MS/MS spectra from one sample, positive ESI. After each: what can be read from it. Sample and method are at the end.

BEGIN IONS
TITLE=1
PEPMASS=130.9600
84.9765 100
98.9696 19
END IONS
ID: Likely inorganic or metal-containing ion. It comes off at 100 s.

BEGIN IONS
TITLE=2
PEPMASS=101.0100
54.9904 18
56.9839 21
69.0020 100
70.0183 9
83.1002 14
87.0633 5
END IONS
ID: Likely inorganic or metal-containing ion. This scan alone may not settle the call. It comes off at 98 s.

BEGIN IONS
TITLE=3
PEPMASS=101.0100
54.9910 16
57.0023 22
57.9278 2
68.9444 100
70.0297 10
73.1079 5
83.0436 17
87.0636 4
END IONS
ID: Likely inorganic or metal-containing ion. This scan alone may not settle the call. It comes off at 97 s.

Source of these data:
Species: Homo sapiens
MS platform: LTQ Orbitrap Velos (Thermo Scientific)
Study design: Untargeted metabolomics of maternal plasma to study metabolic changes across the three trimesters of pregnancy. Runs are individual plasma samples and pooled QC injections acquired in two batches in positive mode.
Material: maternal plasma
Dataset: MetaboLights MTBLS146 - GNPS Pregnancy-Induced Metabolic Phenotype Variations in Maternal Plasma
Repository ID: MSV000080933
